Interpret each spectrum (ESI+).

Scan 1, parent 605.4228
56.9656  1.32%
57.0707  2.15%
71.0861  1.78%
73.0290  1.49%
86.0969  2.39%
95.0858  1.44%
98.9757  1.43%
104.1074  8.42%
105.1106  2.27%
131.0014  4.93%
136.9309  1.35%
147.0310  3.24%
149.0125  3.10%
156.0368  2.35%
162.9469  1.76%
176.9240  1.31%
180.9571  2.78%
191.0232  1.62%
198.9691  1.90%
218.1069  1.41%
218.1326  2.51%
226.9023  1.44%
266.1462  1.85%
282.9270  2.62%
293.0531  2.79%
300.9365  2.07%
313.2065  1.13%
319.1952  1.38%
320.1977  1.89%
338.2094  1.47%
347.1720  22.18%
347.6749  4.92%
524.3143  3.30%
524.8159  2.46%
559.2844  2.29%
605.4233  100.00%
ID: Fragments with one fitting formula: 104.1074 C5H14NO+, 95.0858 C7H11+, 86.0969 C5H12N+, 73.0290 C3H5O2+, 71.0861 C5H11+, 57.0707 C4H9+. Formula: undetermined. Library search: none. The spectrum may be mixed. Retention time: 9.0 min. Collision energy 40.

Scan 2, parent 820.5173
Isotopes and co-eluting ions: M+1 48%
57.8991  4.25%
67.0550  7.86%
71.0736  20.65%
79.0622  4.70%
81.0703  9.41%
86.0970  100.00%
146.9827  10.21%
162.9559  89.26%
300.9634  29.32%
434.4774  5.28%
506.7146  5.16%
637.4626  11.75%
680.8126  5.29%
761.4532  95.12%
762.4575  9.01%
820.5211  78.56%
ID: Fragments with one fitting formula: 86.0970 C5H12N+, 81.0703 C6H9+, 67.0550 C5H7+. Formula: undetermined. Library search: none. Retention time: 9.0 min. Collision energy 40.

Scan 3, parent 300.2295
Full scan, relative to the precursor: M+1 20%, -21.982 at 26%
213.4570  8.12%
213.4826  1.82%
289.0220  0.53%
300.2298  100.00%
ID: The ion is C18H31NNaO+. This ion alone may not settle the call. Retention time: 9.0 min. Collision energy 40.

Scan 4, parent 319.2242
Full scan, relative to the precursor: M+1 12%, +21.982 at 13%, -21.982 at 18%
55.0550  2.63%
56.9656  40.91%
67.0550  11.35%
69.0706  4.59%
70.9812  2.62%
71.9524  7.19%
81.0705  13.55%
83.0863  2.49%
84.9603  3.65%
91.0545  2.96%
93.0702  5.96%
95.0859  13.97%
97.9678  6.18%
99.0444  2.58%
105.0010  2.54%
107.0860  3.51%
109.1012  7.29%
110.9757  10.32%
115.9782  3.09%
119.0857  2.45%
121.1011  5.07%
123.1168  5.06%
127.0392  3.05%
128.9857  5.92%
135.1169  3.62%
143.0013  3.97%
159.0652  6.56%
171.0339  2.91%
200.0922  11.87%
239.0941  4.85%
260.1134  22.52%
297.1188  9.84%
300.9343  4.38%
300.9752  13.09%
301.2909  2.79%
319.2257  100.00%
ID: Fragments with one fitting formula: 135.1169 C10H15+, 127.0392 C6H7O3+, 123.1168 C9H15+, 121.1011 C9H13+, 119.0857 C9H11+, 109.1012 C8H13+, 107.0860 C8H11+, 99.0444 C5H7O2+, 95.0859 C7H11+, 93.0702 C7H9+, 91.0545 C7H7+, 83.0863 C6H11+, 81.0705 C6H9+, 69.0706 C5H9+, 67.0550 C5H7+, 55.0550 C4H7+. Formula: undetermined. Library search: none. Retention time: 9.0 min. Collision energy 40.

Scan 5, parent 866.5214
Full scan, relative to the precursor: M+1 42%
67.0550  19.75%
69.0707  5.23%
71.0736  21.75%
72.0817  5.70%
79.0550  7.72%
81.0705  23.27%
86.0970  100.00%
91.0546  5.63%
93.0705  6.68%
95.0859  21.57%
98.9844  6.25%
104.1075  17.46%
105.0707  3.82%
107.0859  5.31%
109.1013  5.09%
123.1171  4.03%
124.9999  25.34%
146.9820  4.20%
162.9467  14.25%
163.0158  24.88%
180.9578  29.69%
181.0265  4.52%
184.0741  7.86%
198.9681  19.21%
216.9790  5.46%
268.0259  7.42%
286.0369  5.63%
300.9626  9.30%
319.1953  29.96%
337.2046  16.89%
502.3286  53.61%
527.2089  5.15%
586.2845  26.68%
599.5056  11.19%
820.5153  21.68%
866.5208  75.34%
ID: Fragments with one fitting formula: 109.1013 C8H13+, 107.0859 C8H11+, 104.1075 C5H14NO+, 95.0859 C7H11+, 93.0705 C7H9+, 91.0546 C7H7+, 86.0970 C5H12N+, 81.0705 C6H9+, 79.0550 C6H7+, 69.0707 C5H9+, 67.0550 C5H7+. Formula: undetermined. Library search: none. Retention time: 9.1 min. Collision energy 40.

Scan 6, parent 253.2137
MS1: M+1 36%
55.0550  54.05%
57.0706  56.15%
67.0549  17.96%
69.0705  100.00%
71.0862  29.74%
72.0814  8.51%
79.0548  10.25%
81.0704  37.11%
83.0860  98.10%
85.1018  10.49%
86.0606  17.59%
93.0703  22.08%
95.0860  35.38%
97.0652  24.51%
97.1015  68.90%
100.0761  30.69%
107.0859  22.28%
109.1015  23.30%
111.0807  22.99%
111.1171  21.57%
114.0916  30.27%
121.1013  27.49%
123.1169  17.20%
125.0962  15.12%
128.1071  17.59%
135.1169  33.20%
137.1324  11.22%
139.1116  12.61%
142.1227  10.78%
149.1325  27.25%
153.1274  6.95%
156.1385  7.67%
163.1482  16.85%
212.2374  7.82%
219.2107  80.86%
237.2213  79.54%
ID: Fragments with one fitting formula: 85.1018 C6H13+, 71.0862 C5H11+, 57.0706 C4H9+. Formula: undetermined. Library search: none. Retention time: 9.1 min. Collision energy 40.

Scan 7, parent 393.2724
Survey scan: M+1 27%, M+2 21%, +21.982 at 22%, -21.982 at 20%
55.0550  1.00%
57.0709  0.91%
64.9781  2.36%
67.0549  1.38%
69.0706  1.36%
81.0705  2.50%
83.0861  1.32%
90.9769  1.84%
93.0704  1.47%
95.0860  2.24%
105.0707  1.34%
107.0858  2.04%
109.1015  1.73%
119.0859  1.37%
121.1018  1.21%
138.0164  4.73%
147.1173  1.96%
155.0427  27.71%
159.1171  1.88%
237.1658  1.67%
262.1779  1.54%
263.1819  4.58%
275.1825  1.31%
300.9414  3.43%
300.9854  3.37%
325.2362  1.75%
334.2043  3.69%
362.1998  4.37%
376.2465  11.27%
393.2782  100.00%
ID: Mass differences fit NH3 to 376.2465. Fragments with one fitting formula: 159.1171 C12H15+, 147.1173 C11H15+, 109.1015 C8H13+, 107.0858 C8H11+, 95.0860 C7H11+, 93.0704 C7H9+, 81.0705 C6H9+. Formula: undetermined. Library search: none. Retention time: 9.1 min. Collision energy 40.

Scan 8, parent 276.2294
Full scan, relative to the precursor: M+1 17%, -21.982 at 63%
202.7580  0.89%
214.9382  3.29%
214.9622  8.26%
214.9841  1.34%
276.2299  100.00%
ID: The ion is C16H31NNaO+. This ion alone may not settle the call. Retention time: 9.1 min. Collision energy 40.

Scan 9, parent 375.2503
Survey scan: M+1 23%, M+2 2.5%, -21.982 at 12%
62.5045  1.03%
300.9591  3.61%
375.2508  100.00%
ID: Ion formula probably C21H36NaO4+. This ion alone may not settle the call. Retention time: 9.1 min. Collision energy 40.

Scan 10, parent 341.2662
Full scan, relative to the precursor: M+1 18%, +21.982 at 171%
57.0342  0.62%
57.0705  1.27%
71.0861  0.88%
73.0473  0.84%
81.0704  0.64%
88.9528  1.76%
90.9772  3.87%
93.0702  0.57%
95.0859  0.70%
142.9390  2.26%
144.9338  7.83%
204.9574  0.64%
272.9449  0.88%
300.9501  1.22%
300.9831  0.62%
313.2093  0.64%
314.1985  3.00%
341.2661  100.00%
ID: Fragments with one fitting formula: 95.0859 C7H11+, 93.0702 C7H9+, 81.0704 C6H9+, 71.0861 C5H11+, 57.0705 C4H9+, 57.0342 C3H5O+. Formula: undetermined. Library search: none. Retention time: 9.1 min. Collision energy 40.

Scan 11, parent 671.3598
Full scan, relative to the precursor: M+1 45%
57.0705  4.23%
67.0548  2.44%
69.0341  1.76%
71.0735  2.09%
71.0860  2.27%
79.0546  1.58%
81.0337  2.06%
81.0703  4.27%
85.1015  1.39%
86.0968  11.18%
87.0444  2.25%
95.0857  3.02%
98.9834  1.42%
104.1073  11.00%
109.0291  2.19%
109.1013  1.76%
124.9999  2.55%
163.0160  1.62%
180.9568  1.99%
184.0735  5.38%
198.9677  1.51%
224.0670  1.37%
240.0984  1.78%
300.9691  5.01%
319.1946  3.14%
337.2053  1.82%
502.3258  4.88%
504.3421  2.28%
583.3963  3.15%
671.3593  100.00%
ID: Fragments with one fitting formula: 109.1013 C8H13+, 109.0291 C6H5O2+, 104.1073 C5H14NO+, 95.0857 C7H11+, 87.0444 C4H7O2+, 86.0968 C5H12N+, 85.1015 C6H13+, 81.0703 C6H9+, 81.0337 C5H5O+, 79.0546 C6H7+, 71.0860 C5H11+, 69.0341 C4H5O+, 67.0548 C5H7+, 57.0705 C4H9+. Formula: undetermined. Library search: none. Retention time: 9.1 min. Collision energy 40.

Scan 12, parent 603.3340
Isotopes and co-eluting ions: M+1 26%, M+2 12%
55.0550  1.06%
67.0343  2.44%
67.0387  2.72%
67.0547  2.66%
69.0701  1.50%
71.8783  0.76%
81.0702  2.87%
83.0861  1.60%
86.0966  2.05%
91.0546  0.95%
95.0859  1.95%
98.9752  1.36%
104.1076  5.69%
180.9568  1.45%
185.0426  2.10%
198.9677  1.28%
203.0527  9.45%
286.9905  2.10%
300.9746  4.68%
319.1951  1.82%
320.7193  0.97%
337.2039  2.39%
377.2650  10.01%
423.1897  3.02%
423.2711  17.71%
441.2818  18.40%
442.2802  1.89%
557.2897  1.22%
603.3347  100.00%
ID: Mass differences fit C6H10O5 to 441.2818, C6H12O6 to 423.2711. Fragments with one fitting formula: 104.1076 C5H14NO+, 95.0859 C7H11+, 91.0546 C7H7+, 86.0966 C5H12N+, 83.0861 C6H11+, 81.0702 C6H9+, 69.0701 C5H9+, 67.0547 C5H7+, 55.0550 C4H7+. Formula: undetermined. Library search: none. Retention time: 9.1 min. Collision energy 40.

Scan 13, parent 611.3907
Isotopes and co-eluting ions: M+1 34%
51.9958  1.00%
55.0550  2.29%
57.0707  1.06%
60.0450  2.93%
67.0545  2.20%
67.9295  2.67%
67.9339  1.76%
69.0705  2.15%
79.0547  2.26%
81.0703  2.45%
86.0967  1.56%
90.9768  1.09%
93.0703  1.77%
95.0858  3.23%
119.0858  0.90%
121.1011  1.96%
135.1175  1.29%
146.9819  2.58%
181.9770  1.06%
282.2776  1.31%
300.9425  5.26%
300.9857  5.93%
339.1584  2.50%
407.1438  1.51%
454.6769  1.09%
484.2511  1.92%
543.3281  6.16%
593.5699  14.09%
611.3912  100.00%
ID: Mass differences fit C5H8 to 543.3281. Fragments with one fitting formula: 135.1175 C10H15+, 121.1011 C9H13+, 119.0858 C9H11+, 95.0858 C7H11+, 93.0703 C7H9+, 86.0967 C5H12N+, 81.0703 C6H9+, 79.0547 C6H7+, 69.0705 C5H9+, 67.0545 C5H7+, 60.0450 C2H6NO+, 57.0707 C4H9+, 55.0550 C4H7+. Formula: undetermined. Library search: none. Retention time: 9.1 min. Collision energy 40.

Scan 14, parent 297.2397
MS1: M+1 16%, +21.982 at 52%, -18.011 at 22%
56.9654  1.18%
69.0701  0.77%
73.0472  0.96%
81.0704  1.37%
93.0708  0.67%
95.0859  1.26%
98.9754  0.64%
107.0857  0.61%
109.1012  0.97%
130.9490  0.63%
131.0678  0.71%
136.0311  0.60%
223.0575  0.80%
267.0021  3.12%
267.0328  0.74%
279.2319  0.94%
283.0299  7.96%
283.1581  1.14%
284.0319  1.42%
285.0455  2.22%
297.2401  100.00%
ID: Fragments with one fitting formula: 95.0859 C7H11+, 93.0708 C7H9+, 81.0704 C6H9+, 69.0701 C5H9+. Formula: undetermined. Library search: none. Retention time: 9.1 min. Collision energy 40.

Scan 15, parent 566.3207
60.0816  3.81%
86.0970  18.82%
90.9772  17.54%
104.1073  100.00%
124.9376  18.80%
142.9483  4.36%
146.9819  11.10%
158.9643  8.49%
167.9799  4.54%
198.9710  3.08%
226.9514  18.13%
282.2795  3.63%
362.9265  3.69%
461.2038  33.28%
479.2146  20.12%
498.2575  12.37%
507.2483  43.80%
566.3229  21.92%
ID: Mass differences fit C3H9N to 507.2483. Fragments with one fitting formula: 104.1073 C5H14NO+, 86.0970 C5H12N+. Formula: undetermined. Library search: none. The spectrum may be mixed. Retention time: 9.1 min. Collision energy 40.

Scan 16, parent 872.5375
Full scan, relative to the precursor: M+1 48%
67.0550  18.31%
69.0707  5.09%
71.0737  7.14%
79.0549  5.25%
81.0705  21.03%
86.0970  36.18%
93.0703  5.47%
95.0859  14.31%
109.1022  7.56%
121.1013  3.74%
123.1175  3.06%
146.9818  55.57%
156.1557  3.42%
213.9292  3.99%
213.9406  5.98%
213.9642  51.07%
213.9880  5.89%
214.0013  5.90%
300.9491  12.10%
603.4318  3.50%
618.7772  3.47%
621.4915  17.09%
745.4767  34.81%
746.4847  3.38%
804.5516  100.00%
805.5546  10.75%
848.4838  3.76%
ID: Fragments with one fitting formula: 109.1022 C8H13+, 95.0859 C7H11+, 93.0703 C7H9+, 86.0970 C5H12N+, 81.0705 C6H9+, 79.0549 C6H7+, 69.0707 C5H9+, 67.0550 C5H7+. Formula: undetermined. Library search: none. Retention time: 9.1 min. Collision energy 40.

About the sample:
Source: Triticum aestivum
MS platform: Thermo Q Exactive HF-X Orbitrap
Run details: strain: Zhoumai 22; method: positive polarity, C18; extract: 80% methanol; material: grain; cultivar: ZM22; chromatography: Reversed phase; Thermo Hypersil GOLD C18 (100 x 2.1mm, 1.9um)
Dataset: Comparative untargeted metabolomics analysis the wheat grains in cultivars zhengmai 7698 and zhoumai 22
